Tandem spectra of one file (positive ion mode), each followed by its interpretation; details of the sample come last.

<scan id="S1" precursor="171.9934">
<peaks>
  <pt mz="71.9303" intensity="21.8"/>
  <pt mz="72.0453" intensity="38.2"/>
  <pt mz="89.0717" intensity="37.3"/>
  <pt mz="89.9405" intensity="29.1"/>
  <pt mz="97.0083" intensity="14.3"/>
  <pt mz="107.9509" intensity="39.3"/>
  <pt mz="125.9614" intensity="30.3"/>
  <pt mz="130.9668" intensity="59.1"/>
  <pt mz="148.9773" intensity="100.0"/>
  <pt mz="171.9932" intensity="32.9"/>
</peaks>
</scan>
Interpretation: Likely inorganic or metal-containing ion. Confidence 0.80. tR 529 s.

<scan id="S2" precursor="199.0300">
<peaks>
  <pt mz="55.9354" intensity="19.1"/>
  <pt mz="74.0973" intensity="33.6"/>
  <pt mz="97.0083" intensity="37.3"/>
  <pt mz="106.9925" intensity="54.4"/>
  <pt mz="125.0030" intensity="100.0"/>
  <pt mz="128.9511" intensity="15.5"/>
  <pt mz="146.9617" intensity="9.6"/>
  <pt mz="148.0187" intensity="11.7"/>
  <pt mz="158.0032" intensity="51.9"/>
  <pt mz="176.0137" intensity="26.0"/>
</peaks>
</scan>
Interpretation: Formula: undetermined. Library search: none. tR 530 s.

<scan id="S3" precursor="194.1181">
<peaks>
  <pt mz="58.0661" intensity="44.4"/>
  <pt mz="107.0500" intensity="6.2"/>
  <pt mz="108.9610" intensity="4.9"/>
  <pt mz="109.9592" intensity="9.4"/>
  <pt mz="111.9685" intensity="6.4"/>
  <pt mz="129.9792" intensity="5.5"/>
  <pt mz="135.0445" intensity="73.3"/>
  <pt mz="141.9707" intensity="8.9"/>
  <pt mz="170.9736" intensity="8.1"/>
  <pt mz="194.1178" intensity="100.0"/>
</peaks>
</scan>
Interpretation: Best ion formula, uncertain: C11H16NO2+. The call may need more than this one scan. Confidence 0.75. tR 531 s.
Possible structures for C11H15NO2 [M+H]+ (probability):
Butyl 4-aminobenzoate, CCCCOC(=O)c1ccc(N)cc1: 17%
other: 83%
Annotated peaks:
194.1178 C11H16NO2+ (precursor)
135.0445 C8H7O2+ (C3H9N lost)
107.0500 C7H7O+ (C4H9NO lost)
58.0661 C3H8N+ (C8H8O2 lost)

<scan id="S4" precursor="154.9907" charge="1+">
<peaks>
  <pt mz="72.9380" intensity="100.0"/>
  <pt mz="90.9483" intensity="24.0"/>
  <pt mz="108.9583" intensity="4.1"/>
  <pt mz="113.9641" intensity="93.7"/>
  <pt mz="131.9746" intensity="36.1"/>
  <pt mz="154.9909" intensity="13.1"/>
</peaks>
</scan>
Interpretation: Likely inorganic or metal-containing ion. Confidence 0.80. tR 531 s.

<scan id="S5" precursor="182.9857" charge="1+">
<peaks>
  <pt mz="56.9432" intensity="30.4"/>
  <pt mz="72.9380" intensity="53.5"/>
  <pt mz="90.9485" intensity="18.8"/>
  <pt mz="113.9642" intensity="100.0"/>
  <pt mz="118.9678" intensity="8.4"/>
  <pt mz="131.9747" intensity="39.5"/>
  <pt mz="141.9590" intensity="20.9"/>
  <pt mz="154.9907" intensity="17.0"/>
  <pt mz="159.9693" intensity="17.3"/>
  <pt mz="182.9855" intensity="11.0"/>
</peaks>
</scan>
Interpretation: Likely inorganic or metal-containing ion. Confidence 0.80. tR 531 s.

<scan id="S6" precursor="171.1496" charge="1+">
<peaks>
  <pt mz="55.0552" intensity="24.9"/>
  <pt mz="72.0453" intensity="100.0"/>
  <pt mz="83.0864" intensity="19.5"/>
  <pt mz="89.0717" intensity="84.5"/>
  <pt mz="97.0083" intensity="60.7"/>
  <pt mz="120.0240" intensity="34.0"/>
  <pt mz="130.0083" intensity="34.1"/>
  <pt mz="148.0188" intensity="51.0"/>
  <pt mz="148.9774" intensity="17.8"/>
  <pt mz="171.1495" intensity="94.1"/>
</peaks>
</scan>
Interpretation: Likely formula C9H18N2O ([M+H]+, ion C9H19N2O+). Confidence 0.79. tR 531 s.
Possible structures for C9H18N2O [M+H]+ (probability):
3-Cyclohexyl-1,1-dimethylurea, CN(C)C(=O)NC1CCCCC1: 43%
other: 57%
Annotated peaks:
171.1495 C9H19N2O+ (precursor)
89.0717 C3H9N2O+ (C6H10 lost)
83.0864 C6H11+ (C3H8N2O lost)
72.0453 C3H6NO+ (C6H13N lost)
55.0552 C4H7+ (C5H12N2O lost)

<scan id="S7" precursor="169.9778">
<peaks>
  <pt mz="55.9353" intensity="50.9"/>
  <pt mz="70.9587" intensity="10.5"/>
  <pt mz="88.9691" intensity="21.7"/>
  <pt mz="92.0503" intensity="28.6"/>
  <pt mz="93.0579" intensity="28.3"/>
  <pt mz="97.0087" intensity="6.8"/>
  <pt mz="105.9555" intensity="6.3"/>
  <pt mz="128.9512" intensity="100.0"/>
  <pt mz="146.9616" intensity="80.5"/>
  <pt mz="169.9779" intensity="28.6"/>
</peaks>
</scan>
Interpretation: Likely inorganic or metal-containing ion. Confidence 0.80. tR 531 s.

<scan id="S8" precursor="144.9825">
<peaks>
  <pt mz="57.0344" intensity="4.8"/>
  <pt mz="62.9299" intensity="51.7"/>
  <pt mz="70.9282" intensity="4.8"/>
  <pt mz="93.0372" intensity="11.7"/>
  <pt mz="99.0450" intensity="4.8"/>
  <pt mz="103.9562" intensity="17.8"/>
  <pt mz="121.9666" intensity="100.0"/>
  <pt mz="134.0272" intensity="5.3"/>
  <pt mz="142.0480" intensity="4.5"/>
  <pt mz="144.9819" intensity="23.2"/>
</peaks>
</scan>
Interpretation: Likely inorganic or metal-containing ion. Confidence 0.80. tR 531 s.

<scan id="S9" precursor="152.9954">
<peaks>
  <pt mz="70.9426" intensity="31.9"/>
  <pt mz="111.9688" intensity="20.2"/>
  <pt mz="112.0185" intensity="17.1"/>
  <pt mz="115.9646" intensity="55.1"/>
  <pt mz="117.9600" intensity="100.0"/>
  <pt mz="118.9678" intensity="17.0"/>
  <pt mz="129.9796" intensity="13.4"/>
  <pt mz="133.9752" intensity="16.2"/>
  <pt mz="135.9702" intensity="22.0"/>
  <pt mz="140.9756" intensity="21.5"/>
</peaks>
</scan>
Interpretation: Likely inorganic or metal-containing ion. Confidence 0.80. tR 532 s.

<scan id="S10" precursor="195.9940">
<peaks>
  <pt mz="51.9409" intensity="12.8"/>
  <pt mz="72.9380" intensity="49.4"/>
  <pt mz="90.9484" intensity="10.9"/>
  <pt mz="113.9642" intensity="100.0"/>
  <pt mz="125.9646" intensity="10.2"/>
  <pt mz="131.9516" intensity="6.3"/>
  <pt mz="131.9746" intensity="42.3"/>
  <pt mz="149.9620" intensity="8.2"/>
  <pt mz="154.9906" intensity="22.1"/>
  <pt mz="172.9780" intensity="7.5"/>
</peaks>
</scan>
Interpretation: Likely inorganic or metal-containing ion. Confidence 0.80. tR 532 s.

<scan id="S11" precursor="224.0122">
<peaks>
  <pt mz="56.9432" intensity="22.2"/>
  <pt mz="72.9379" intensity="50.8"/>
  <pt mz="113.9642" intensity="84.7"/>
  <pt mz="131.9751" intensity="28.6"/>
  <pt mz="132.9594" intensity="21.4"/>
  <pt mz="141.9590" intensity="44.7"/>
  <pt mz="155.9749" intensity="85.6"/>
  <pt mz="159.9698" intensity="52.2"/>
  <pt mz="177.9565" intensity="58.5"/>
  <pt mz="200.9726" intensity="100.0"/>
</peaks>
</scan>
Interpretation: Likely inorganic or metal-containing ion. Confidence 0.80. tR 532 s.

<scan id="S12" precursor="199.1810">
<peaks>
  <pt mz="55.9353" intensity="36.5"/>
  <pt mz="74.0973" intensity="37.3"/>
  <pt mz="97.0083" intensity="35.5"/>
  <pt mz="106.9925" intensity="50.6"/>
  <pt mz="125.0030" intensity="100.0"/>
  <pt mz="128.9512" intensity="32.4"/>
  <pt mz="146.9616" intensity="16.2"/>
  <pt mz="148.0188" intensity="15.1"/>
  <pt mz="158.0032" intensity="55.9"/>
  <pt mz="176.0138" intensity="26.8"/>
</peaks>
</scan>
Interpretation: Best ion formula, uncertain: C11H23N2O+. A better scan would help confirm this. Some main peaks are unassigned, so the spectrum may be mixed. tR 532 s.

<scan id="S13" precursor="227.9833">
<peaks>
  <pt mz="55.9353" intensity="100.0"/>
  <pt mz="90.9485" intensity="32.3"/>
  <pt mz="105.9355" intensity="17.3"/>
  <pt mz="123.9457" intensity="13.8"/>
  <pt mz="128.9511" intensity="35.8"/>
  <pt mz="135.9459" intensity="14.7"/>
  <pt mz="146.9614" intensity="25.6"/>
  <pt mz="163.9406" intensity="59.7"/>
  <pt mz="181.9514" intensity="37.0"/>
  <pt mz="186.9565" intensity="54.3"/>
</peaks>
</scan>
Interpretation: Likely inorganic or metal-containing ion. Confidence 0.80. tR 534 s.

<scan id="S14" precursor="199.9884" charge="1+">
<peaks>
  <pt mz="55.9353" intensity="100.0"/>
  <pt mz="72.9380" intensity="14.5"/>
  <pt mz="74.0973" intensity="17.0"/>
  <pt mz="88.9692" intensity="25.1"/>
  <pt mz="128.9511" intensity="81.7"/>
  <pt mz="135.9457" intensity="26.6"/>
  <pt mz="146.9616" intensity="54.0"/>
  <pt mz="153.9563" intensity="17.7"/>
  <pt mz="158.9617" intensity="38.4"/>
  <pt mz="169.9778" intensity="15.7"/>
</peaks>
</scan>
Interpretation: Likely inorganic or metal-containing ion. Confidence 0.80. tR 534 s.

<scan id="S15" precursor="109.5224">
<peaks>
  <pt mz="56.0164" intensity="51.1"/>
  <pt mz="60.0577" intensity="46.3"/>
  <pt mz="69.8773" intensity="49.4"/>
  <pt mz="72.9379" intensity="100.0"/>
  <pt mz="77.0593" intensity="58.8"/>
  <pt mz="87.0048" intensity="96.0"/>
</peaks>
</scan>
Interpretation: Likely inorganic or metal-containing ion. A better scan would help confirm this. Confidence 0.78. tR 535 s.

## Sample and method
Instrument: Q Exactive
Run type: blank
Method: C18 positive, Q Exactive Plus
Data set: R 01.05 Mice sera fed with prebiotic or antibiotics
